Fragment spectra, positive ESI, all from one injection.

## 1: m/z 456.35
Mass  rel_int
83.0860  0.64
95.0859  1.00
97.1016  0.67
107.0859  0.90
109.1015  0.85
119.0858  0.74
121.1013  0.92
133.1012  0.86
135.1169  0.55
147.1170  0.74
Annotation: Low-mass fragments fit 147.1170 C11H15+, 119.0858 C9H11+, 109.1015 C8H13+, 107.0859 C8H11+, 97.1016 C7H13+, 95.0859 C7H11+, 83.0860 C6H11+. No formula scored well. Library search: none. Observed at 4.5 min.

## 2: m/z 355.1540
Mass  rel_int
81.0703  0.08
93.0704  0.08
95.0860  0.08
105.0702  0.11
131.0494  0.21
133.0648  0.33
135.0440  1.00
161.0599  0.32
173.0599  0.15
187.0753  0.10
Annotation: Low-mass fragments fit 105.0702 C8H9+, 95.0860 C7H11+, 93.0704 C7H9+, 81.0703 C6H9+. No formula scored well. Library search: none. Observed at 4.8 min.

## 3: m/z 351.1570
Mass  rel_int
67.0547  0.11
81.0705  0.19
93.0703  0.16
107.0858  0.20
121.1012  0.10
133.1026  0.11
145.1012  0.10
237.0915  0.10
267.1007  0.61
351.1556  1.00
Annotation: Low-mass fragments fit 145.1012 C11H13+, 107.0858 C8H11+, 93.0703 C7H9+, 81.0705 C6H9+, 67.0547 C5H7+. No formula scored well. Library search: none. Observed at 4.7 min.

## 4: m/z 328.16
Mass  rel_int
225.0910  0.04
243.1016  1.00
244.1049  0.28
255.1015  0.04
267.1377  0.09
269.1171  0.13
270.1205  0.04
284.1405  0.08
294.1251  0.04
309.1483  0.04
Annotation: Likely metal adduct ion. (p = 0.53). Observed at 4.9 min.

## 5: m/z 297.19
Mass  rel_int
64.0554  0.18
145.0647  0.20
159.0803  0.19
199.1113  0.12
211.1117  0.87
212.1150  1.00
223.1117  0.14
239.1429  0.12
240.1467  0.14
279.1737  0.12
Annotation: No formula scored well. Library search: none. Observed at 4.4 min.

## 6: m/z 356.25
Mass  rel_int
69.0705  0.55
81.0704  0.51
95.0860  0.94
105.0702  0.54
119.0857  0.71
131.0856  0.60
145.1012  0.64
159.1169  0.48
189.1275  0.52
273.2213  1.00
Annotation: Tentative composition C20H35O5+. The selected precursor is its M+1 isotope peak. (p = 0.58). Observed at 4.4 min.

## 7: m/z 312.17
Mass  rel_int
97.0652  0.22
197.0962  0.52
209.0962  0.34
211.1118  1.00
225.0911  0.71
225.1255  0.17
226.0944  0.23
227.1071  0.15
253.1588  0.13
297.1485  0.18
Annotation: Low-mass fragments fit 97.0652 C6H9O+. No formula scored well. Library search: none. Observed at 4.6 min.

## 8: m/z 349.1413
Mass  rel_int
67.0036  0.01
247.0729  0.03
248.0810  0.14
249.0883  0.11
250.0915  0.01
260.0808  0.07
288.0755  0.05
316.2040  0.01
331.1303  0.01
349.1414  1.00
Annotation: No formula scored well. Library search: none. Observed at 4.8 min.

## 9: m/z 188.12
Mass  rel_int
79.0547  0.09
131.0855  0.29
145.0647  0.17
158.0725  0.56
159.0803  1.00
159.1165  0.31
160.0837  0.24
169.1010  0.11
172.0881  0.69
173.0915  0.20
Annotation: Low-mass fragments fit 159.1165 C12H15+, 131.0855 C10H11+, 79.0547 C6H7+. No formula scored well. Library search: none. Observed at 4.7 min.

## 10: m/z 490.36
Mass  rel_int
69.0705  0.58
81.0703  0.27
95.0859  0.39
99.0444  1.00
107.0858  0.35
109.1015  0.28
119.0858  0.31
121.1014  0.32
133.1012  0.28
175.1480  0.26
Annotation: Tentative composition C30H49O5+. The selected precursor is its M+1 isotope peak. (p = 0.74). Observed at 4.4 min.

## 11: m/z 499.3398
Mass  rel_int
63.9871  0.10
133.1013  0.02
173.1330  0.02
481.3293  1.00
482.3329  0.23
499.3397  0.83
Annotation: No formula scored well. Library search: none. Observed at 4.8 min.

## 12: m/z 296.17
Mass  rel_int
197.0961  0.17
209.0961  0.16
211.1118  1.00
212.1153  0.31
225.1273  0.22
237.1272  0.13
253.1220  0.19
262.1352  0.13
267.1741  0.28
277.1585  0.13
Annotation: No formula scored well. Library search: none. Observed at 4.5 min.

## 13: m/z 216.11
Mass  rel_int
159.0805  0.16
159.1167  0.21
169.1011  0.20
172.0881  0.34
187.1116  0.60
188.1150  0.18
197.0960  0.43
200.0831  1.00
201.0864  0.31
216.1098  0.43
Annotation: Ion formula C14H15O2+; adduct and structure open. The selected precursor is its M+1 isotope peak. (p = 0.98). Observed at 4.8 min.

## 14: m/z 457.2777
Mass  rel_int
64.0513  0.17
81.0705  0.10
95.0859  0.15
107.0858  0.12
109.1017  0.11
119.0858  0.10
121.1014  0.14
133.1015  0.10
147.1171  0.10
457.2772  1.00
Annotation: Low-mass fragments fit 147.1171 C11H15+, 119.0858 C9H11+, 109.1017 C8H13+, 107.0858 C8H11+, 95.0859 C7H11+, 81.0705 C6H9+. No formula scored well. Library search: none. Observed at 4.5 min.

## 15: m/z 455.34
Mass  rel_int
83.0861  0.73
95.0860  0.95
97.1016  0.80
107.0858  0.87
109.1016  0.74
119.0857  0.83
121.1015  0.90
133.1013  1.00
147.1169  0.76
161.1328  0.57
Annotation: Low-mass fragments fit 161.1328 C12H17+, 147.1169 C11H15+, 119.0857 C9H11+, 109.1016 C8H13+, 107.0858 C8H11+, 97.1016 C7H13+, 95.0860 C7H11+, 83.0861 C6H11+. No formula scored well. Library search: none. Observed at 4.5 min.

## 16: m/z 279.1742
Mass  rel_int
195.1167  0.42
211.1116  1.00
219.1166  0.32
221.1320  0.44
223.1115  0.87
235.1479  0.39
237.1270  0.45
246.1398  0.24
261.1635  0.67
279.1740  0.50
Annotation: No formula scored well. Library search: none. Observed at 4.8 min.

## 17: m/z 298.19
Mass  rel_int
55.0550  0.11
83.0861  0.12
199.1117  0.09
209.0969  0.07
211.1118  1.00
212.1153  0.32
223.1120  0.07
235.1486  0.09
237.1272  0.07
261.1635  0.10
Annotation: Likely calcium adduct ion: CaC12H31N2O2Na+. (p = 0.51). Observed at 4.5 min.

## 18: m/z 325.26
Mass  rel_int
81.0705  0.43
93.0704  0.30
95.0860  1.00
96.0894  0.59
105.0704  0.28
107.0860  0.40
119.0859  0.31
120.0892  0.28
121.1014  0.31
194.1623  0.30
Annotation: Low-mass fragments fit 119.0859 C9H11+, 107.0860 C8H11+, 105.0704 C8H9+, 95.0860 C7H11+, 93.0704 C7H9+, 81.0705 C6H9+. No formula scored well. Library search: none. Observed at 4.4 min.

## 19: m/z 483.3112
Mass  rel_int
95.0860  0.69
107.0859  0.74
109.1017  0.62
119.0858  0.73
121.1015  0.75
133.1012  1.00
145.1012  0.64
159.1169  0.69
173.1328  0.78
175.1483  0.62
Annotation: Low-mass fragments fit 173.1328 C13H17+, 159.1169 C12H15+, 145.1012 C11H13+, 119.0858 C9H11+, 109.1017 C8H13+, 107.0859 C8H11+, 95.0860 C7H11+. No formula scored well. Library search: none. Observed at 4.7 min.

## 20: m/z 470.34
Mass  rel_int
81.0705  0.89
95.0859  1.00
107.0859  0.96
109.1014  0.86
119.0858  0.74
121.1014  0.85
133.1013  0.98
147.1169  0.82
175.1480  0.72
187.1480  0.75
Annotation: Low-mass fragments fit 147.1169 C11H15+, 119.0858 C9H11+, 109.1014 C8H13+, 107.0859 C8H11+, 95.0859 C7H11+, 81.0705 C6H9+. No formula scored well. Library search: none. Observed at 4.7 min.

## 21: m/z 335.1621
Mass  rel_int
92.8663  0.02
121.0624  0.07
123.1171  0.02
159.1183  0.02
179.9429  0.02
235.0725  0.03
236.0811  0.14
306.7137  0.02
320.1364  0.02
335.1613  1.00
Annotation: No formula scored well. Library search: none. Observed at 4.8 min.

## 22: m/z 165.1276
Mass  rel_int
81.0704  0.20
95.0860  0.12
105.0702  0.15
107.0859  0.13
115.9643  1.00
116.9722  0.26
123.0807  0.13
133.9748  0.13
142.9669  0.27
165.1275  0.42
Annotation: Low-mass fragments fit 123.0807 C8H11O+, 107.0859 C8H11+, 105.0702 C8H9+, 95.0860 C7H11+, 81.0704 C6H9+. No formula scored well. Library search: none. Observed at 4.6 min.

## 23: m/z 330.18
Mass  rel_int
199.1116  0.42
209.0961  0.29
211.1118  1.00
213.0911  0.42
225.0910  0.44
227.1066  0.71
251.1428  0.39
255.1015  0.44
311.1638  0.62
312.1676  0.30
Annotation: Tentative composition C20H25O4+. The selected precursor is its M+1 isotope peak. (p = 0.65). Observed at 4.8 min.

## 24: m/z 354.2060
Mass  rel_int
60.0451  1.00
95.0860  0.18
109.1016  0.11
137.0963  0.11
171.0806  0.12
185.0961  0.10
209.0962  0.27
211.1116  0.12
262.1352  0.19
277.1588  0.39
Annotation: Low-mass fragments fit 137.0963 C9H13O+, 109.1016 C8H13+, 95.0860 C7H11+, 60.0451 C2H6NO+. No formula scored well. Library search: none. Observed at 4.6 min.

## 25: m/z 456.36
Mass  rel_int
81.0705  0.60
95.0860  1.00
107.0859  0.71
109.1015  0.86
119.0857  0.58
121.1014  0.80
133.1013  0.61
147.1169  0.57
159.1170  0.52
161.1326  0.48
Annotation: Low-mass fragments fit 161.1326 C12H17+, 159.1170 C12H15+, 147.1169 C11H15+, 119.0857 C9H11+, 109.1015 C8H13+, 107.0859 C8H11+, 95.0860 C7H11+, 81.0705 C6H9+. No formula scored well. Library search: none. Observed at 4.7 min.

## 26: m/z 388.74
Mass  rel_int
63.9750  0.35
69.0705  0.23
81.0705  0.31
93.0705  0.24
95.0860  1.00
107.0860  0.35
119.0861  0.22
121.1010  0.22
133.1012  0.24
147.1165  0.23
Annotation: Low-mass fragments fit 147.1165 C11H15+, 119.0861 C9H11+, 107.0860 C8H11+, 95.0860 C7H11+, 93.0705 C7H9+, 81.0705 C6H9+, 69.0705 C5H9+. No formula scored well. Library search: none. Observed at 4.4 min.

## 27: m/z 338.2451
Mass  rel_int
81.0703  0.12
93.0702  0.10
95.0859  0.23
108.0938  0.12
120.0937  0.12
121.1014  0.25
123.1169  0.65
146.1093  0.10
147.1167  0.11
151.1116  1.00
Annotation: Low-mass fragments fit 147.1167 C11H15+, 95.0859 C7H11+, 93.0702 C7H9+, 81.0703 C6H9+. No formula scored well. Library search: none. Observed at 4.8 min.

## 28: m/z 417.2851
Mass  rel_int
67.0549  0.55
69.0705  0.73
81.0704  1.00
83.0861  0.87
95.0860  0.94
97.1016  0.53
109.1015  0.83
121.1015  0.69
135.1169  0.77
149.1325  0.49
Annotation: Low-mass fragments fit 149.1325 C11H17+, 109.1015 C8H13+, 97.1016 C7H13+, 95.0860 C7H11+, 83.0861 C6H11+, 81.0704 C6H9+, 69.0705 C5H9+, 67.0549 C5H7+. No formula scored well. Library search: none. Observed at 4.5 min.

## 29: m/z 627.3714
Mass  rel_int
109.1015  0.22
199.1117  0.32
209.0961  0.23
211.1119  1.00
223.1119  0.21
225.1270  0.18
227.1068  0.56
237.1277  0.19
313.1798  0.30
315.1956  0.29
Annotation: Low-mass fragments fit 109.1015 C8H13+. No formula scored well. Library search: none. Observed at 4.5 min.

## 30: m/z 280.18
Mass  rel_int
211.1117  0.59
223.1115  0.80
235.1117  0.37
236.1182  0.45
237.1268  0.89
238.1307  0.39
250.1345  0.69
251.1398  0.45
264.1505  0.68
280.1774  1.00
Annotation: Likely calcium adduct ion: CaC12H29N2ONa+. (p = 0.51). Observed at 4.7 min.

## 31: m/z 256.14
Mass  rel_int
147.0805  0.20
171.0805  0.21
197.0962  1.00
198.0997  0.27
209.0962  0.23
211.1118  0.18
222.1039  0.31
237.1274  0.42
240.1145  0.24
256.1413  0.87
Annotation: No formula scored well. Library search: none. Observed at 4.6 min.

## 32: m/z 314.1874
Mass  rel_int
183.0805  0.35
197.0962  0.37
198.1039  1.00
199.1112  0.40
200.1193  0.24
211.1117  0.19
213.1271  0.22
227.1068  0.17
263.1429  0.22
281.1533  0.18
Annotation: No formula scored well. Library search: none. Observed at 4.7 min.

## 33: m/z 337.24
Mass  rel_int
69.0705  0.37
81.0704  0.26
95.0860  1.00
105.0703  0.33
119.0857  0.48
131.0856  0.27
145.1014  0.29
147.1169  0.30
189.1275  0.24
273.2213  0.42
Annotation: Low-mass fragments fit 147.1169 C11H15+, 145.1014 C11H13+, 131.0856 C10H11+, 119.0857 C9H11+, 105.0703 C8H9+, 95.0860 C7H11+, 81.0704 C6H9+, 69.0705 C5H9+. No formula scored well. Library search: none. Observed at 4.4 min.

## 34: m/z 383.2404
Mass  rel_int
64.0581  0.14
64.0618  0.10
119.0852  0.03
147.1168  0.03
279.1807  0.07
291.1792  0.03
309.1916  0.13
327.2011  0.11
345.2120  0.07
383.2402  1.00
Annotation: Low-mass fragments fit 147.1168 C11H15+, 119.0852 C9H11+. No formula scored well. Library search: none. Observed at 4.8 min.

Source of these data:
Organism: Euphorbiaceae
Mass spectrometer: Q-Exactive Plus
Preparation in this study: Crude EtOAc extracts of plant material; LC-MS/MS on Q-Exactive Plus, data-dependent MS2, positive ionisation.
Material: plant crude extract
Method: Q-Exactive Plus, ddMS2, positive mode
Setting: New Caledonia
Extract: ethyl acetate
Study: New Caledonian Euphorbiaceae part2
